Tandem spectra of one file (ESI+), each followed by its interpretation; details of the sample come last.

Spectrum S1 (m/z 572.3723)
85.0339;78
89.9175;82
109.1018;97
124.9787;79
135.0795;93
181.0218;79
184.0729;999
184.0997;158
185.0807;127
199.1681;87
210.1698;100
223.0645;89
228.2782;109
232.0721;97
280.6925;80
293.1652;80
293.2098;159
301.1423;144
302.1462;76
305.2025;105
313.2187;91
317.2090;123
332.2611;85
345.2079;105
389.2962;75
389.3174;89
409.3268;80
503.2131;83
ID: A weak lead: LPC 22:4, C30H54NO7P, [M+H]+. A better scan would help confirm this. Observed at 7.0 min.
Peak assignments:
- 109.1018: C8H13+
- 135.0795: C9H11O+
- 184.0729: C5H15NO4P+
- 185.0807: C9H13O4+
- 199.1681: C12H23O2+
- 232.0721: C9H15NO4P+
- 293.2098: C18H29O3+
- 317.2090: C20H29O3+

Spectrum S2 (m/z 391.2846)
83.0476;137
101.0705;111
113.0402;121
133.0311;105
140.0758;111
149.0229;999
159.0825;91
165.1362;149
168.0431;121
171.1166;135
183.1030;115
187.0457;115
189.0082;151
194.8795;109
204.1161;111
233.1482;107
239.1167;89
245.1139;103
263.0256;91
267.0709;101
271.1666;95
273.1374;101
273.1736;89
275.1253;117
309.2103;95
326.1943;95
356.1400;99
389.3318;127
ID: Composition C24H39O4+; not identified further. Some main peaks are unassigned, so the spectrum may be mixed. Observed at 5.4 min.

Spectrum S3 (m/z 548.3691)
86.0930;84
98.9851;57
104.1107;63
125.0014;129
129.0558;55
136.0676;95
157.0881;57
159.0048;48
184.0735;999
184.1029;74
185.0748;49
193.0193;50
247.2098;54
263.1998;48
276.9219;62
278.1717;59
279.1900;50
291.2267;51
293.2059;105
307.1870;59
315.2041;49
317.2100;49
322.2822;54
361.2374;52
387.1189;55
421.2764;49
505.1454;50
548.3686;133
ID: A weak lead: LPC 20:2, C28H54NO7P, [M+H]+. Observed at 7.1 min.
Peak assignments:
- 98.9851: H4O4P+
- 159.0048: C2H8O6P+
- 184.0735: C5H15NO4P+
- 263.1998: C17H27O2+
- 548.3686: C28H55NO7P+ precursor

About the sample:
Species named by the depositors: Pseudomonas aeruginosa group
Acquired on: maXis
Health: cystic fibrosis
Setting: pH 5
Material: sputum culture in artificial CF medium
Project: WinCF pH Experiments
